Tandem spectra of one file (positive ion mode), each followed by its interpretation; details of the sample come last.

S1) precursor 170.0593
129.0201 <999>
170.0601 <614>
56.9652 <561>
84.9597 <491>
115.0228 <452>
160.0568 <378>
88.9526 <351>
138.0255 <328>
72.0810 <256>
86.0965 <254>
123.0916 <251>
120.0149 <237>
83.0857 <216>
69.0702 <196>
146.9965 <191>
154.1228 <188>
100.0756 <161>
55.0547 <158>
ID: Tentative composition C11H8NO+. This scan alone may not settle the call. Much of the strong signal is not assigned to this ion. Eluted at 0.9 min.

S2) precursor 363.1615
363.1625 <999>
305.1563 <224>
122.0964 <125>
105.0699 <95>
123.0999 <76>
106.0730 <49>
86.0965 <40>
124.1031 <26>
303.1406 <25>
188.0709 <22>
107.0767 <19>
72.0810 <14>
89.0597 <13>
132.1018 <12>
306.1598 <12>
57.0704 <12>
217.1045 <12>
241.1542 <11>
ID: Precursor loses C2H4O2 to 303.1406. Small ions: 132.1018 C6H14NO2+, 122.0964 C8H12N+, 105.0699 C8H9+, 89.0597 C4H9O2+, 86.0965 C5H12N+, 72.0810 C4H10N+, 57.0704 C4H9+. Possible markers: 86.0965 (leucine or isoleucine immonium). Eluted at 0.9 min.

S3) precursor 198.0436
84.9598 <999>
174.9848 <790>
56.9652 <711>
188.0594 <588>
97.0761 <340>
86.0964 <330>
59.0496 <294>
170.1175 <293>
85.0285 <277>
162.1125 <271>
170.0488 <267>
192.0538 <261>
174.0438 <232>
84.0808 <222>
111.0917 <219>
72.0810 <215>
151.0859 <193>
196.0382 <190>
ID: Reads as calcium adduct ion (CaC7H12NO3+). This scan alone may not settle the call. (p = 0.79). Eluted at 0.9 min.

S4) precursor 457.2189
188.0706 <999> (C11H10NO2+)
205.0973 <366> (C11H13N2O2+)
146.0601 <145> (C9H8NO+)
189.0736 <40>
207.1221 <22>
89.0598 <22>
103.0391 <22>
253.1287 <21>
159.0919 <21>
87.0440 <20>
ID: Tentative composition C21H33N2O9+. This scan alone may not settle the call. (p = 0.59). Eluted at 0.9 min.

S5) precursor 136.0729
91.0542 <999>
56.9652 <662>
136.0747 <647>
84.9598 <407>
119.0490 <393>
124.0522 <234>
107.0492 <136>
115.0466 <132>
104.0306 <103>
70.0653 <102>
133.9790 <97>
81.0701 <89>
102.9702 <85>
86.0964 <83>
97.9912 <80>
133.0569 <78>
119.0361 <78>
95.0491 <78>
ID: Ion formula C6H11NNaO+; adduct and structure open. This ion alone may not settle the call. Eluted at 0.9 min.

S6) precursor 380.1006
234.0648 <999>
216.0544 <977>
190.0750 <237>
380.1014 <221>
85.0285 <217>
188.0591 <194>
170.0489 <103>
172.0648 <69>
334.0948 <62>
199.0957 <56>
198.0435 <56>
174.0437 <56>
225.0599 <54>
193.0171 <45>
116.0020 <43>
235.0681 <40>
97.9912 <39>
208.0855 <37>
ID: Reads as calcium adduct ion (CaC16H22NO7+). (p = 0.53). Eluted at 0.9 min.

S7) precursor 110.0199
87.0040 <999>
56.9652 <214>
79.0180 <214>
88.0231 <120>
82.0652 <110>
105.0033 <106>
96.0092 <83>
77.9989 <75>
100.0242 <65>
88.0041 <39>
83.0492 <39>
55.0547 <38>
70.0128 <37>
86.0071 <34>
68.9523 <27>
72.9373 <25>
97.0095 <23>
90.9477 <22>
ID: Reads as magnesium adduct ion (MgC2H4N3O+). This scan alone may not settle the call. (p = 0.89). Eluted at 0.9 min.

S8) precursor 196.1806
111.0916 <999> (C6H11N2+ loss of C5H11N)
86.0965 <838> (C5H12N+ loss of C6H10N2)
196.1807 <764> (C11H22N3+ (precursor))
89.0597 <347>
72.0810 <124> (C4H10N+ loss of C7H12N2)
56.9652 <121>
125.1072 <118> (C7H13N2+ loss of C4H9N)
139.0515 <116>
136.0756 <86>
133.0857 <77>
192.0541 <77>
97.0759 <74> (C5H9N2+ loss of C6H13N)
69.0701 <67> (C5H9+ loss of C6H13N3)
150.0912 <65>
168.1018 <63>
150.1276 <54> (C10H16N+ loss of CH6N2)
162.1126 <52>
90.0630 <52>
ID: Tentative composition C11H22N3+. (p = 0.51). Eluted at 0.9 min.
Structure candidates for C11H21N3 [M+H]+, most likely first: di(piperidin-1-yl)methanimine, N=C(N1CCCCC1)N1CCCCC1, p=0.23; none of these, p=0.77

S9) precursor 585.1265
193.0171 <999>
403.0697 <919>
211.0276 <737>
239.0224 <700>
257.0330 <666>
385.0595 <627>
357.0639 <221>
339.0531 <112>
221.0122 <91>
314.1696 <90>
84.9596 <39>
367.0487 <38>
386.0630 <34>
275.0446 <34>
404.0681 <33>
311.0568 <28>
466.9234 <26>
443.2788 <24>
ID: Formula candidates: C25H29O14S+ (84% of fragment height). Top candidate: [M+H]+ of C25H28O14S. If C25H29O14S+: main product ions: 403.0697 C16H19O10S+, 357.0639 C15H17O8S+, 339.0531 C15H15O7S+, 257.0330 C7H13O8S+, 239.0224 C7H11O7S+, 221.0122 C7H9O6S+, 211.0276 C6H11O6S+, 193.0171 C6H9O5S+. Eluted at 0.9 min.

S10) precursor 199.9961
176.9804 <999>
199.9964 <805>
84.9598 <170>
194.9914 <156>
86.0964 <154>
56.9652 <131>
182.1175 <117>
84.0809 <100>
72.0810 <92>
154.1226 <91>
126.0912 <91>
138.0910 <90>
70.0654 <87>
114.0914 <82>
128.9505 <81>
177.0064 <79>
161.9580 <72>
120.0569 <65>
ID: Reads as iron adduct ion (FeC2H9N4O2Na+). (p = 0.93). Eluted at 0.9 min.

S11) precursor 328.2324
89.0597 <999> (C4H9O2+)
133.0858 <618>
283.1746 <553> (C12H27O7+ loss of C2H7N)
177.1121 <185> (C8H17O4+ loss of C6H17NO3)
103.0389 <112> (C4H7O3+)
195.1235 <56> (C8H19O5+ loss of C6H15NO2)
87.0442 <53> (C4H7O2+)
86.0963 <43>
284.1775 <40>
90.0630 <38>
239.1496 <35>
121.0646 <33>
134.0891 <30>
70.0653 <27>
224.1277 <26>
72.0811 <24>
171.1488 <24>
71.0494 <23>
ID: Likely formula C14H30O7 ([M+NH4]+, ion C14H34NO7+). Class: Organooxygen compounds. (p = 0.88). Eluted at 0.9 min.
Structure candidates for C14H30O7 [M+NH4]+, most likely first: CCOCCOCCOCCOCCOCCOCCO, p=0.54; none of these, p=0.46

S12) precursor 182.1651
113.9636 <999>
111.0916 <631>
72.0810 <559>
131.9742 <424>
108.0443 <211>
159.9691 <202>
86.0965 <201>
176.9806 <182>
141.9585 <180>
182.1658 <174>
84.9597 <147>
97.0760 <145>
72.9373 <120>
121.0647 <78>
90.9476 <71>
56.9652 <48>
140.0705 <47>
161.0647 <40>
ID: Small ions: 111.0916 C6H11N2+, 97.0760 C5H9N2+, 86.0965 C5H12N+, 72.0810 C4H10N+. Possible markers: 86.0965 (leucine or isoleucine immonium). Eluted at 0.9 min.

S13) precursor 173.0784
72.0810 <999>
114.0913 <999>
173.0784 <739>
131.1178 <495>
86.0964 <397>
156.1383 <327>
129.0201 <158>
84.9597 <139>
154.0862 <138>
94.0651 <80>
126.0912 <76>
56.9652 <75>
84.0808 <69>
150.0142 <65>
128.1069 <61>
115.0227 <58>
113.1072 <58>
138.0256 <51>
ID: Small ions: 94.0651 C6H8N+. Eluted at 1.0 min.

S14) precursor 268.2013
268.2014 <999> (C14H26N3O2+ (precursor))
164.1070 <175> (C10H14NO+ loss of C4H12N2O)
121.0647 <143> (C8H9O+ loss of C6H17N3O)
250.1910 <141> (C14H24N3O+ loss of H2O)
86.0964 <137> (C5H12N+ loss of C9H14N2O2)
192.1018 <111>
72.0810 <84> (C4H10N+ loss of C10H16N2O2)
141.1022 <79> (C7H13N2O+ loss of C7H13NO)
194.0204 <79>
212.0311 <66>
197.1282 <64> (C10H17N2O2+ loss of C4H9N)
183.1129 <57> (C9H15N2O2+ loss of C5H11N)
146.0962 <53> (C10H12N+ loss of C4H14N2O2)
196.1807 <39> (C11H22N3+ loss of C3H4O2)
250.1446 <38>
111.0916 <37> (C6H11N2+ loss of C8H15NO2)
84.0809 <36> (C5H10N+ loss of C9H16N2O2)
114.0914 <35> (C6H12NO+ loss of C8H14N2O)
ID: Likely formula C14H25N3O2 ([M+H]+, ion C14H26N3O2+). This scan alone may not settle the call. (p = 0.72). Eluted at 1.0 min.

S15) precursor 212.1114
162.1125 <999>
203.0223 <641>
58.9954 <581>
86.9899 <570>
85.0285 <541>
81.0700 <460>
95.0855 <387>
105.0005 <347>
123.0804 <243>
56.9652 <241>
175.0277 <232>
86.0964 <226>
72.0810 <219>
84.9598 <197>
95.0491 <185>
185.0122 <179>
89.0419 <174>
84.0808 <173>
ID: Small ions: 162.1125 C7H16NO3+, 123.0804 C8H11O+, 95.0855 C7H11+, 95.0491 C6H7O+, 86.0964 C5H12N+, 84.0808 C5H10N+, 81.0700 C6H9+, 72.0810 C4H10N+. Possible markers: 86.0964 (leucine or isoleucine immonium), 84.0808 (lysine or pipecolate immonium). Eluted at 1.0 min.

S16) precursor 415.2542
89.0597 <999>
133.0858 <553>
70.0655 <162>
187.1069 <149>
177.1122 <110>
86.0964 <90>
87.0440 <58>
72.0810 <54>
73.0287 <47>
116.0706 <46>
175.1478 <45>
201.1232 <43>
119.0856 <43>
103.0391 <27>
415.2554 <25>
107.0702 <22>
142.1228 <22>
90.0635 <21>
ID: Small ions: 89.0597 C4H9O2+, 87.0440 C4H7O2+, 86.0964 C5H12N+, 72.0810 C4H10N+, 70.0655 C4H8N+. Possible markers: 89.0597 (polyethylene glycol unit), 70.0655 (proline immonium). Formula candidates: C19H35N4O6+ (95% of fragment height). Eluted at 1.0 min.

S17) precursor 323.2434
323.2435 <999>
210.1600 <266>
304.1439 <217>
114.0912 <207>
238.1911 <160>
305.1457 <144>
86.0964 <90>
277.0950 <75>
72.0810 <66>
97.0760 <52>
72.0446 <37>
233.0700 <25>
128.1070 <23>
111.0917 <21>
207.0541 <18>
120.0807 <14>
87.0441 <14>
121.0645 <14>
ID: Small ions: 128.1070 C7H14NO+, 121.0645 C8H9O+, 120.0807 C8H10N+, 114.0912 C6H12NO+, 111.0917 C6H11N2+, 97.0760 C5H9N2+, 87.0441 C4H7O2+, 86.0964 C5H12N+, 72.0810 C4H10N+, 72.0446 C3H6NO+. Possible markers: 86.0964 (leucine or isoleucine immonium). Eluted at 1.0 min.

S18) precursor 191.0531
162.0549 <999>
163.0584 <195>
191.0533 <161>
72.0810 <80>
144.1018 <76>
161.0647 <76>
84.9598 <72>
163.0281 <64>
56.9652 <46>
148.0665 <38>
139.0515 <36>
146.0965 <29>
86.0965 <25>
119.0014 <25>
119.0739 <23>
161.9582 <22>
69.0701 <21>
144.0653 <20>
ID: [M+H]+ of C10H7NO3; best candidate, uncertain: Kynurenic acid, O=C(O)c1cc(=O)c2ccccc2[nH]1. The selected precursor is its M+1 isotope peak. (p = 0.65). Eluted at 1.0 min.

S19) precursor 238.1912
238.1913 <999> (C13H24N3O+ (precursor))
89.0597 <161>
111.0916 <154> (C6H11N2+ loss of C7H13NO)
86.0965 <72> (C5H12N+ loss of C8H12N2O)
133.0859 <58>
128.1069 <52> (C7H14NO+ loss of C6H10N2)
72.0810 <22> (C4H10N+ loss of C9H14N2O)
69.0701 <20> (C5H9+ loss of C8H15N3O)
72.0446 <19> (C3H6NO+ loss of C10H18N2)
191.1260 <18>
125.1073 <17> (C7H13N2+ loss of C6H11NO)
146.0598 <10>
114.0912 <10> (C6H12NO+ loss of C7H12N2)
60.0447 <9> (C2H6NO+ loss of C11H18N2)
70.0654 <9> (C4H8N+ loss of C9H16N2O)
97.0760 <8> (C5H9N2+ loss of C8H15NO)
84.9596 <8>
153.0405 <7>
ID: Tentative composition C13H24N3O+. This ion alone may not settle the call. (p = 0.78). Eluted at 1.0 min.

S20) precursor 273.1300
215.0891 <999> (C8H16NaO5+ loss of C3H6O)
273.1303 <922> (C11H22NaO6+ (precursor))
232.9279 <226>
84.9597 <123>
72.0810 <122>
250.9388 <121>
87.0440 <102> (C4H7O2+ loss of C7H15NaO4)
114.0913 <77>
204.9330 <71>
86.0965 <70>
70.0654 <65>
85.0284 <62> (C4H5O2+ loss of C7H17NaO4)
121.0646 <60> (C8H9O+ loss of C3H13NaO5)
176.9381 <49>
84.0808 <47>
214.9173 <41>
158.9277 <37>
216.0926 <36>
ID: Tentative composition C11H22NaO6+. (p = 0.62). Eluted at 1.0 min.

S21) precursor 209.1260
209.1261 <999> (C9H18N2NaO2+ (precursor))
121.0648 <293> (C8H9O+ loss of CH9N2NaO)
59.0496 <259> (C3H7O+ loss of C6H11N2NaO)
103.0753 <223> (C5H11O2+ loss of C4H7N2Na)
89.0597 <154>
203.9384 <143>
72.0810 <139> (C4H10N+ loss of C5H8NNaO2)
86.0965 <139> (C5H12N+ loss of C4H6NNaO2)
84.9598 <133>
186.9651 <118>
196.0387 <111>
163.0278 <81>
56.9653 <73>
185.9279 <51>
122.0680 <50>
133.0859 <43>
125.1072 <43> (C7H13N2+ loss of C2H5NaO2)
84.0809 <36> (C5H10N+ loss of C4H8NNaO2)
ID: [M+Na]+ of C9H18N2O2; best candidate, uncertain: N-(5-acetamidopentyl)acetamide, CC(=O)NCCCCCNC(C)=O. This ion alone may not settle the call. (p = 0.60). Eluted at 1.0 min.

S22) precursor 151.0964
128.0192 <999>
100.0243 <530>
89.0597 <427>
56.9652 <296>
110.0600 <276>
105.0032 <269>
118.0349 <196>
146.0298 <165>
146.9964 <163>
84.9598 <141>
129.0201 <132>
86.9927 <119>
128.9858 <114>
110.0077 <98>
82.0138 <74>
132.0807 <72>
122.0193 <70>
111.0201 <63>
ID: Likely formula C6H14O4 ([M+H]+, ion C6H15O4+). Much of the strong signal is not assigned to this ion. Eluted at 1.0 min.

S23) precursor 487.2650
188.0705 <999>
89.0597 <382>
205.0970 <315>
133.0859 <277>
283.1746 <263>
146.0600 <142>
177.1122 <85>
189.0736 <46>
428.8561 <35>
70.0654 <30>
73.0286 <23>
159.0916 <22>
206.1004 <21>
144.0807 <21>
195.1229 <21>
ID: Formula candidates: C23H39N2O9+ (90% of fragment height). If C23H39N2O9+: assigned ions: 283.1746 C12H27O7+, 205.0970 C11H13N2O2+, 188.0705 C11H10NO2+, 177.1122 C8H17O4+, 146.0600 C9H8NO+, 89.0597 C4H9O2+. Eluted at 1.0 min.

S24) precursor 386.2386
103.0390 <999> (C4H7O3+)
133.0858 <732>
89.0597 <728> (C4H9O2+)
86.0965 <616>
103.1230 <580>
104.0706 <509>
87.0441 <473> (C4H7O2+)
341.1810 <427> (C14H29O9+ loss of C2H7N)
70.0655 <231>
131.0703 <169> (C6H11O3+)
142.1229 <155>
177.1118 <153> (C8H17O4+)
232.9288 <149>
72.0810 <136>
250.9386 <126>
147.0649 <107> (C6H11O4+)
109.0649 <67> (C7H9O+)
225.1596 <65>
ID: Ion formula C16H36NO9+; adduct and structure open. This scan alone may not settle the call. (p = 0.93). Eluted at 1.1 min.

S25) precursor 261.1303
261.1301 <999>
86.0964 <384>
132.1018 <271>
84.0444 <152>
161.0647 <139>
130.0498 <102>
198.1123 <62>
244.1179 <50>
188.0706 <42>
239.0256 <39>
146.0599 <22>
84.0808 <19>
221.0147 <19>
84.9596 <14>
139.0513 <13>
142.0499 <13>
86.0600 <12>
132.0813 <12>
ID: Small ions: 132.1018 C6H14NO2+, 86.0964 C5H12N+, 84.0444 C4H6NO+. Possible markers: 86.0964 (leucine or isoleucine immonium), 84.0444 (glutamate or glutamine fragment). Eluted at 1.1 min.

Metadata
Source: Homo sapiens
Instrument: Q Exactive
Study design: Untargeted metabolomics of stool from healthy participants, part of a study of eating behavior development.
Material: stool
Extract: ethanol-water (9:1)
Method: C18 RP-UHPLC, Q Exactive, positive mode
Clinical group: healthy
Data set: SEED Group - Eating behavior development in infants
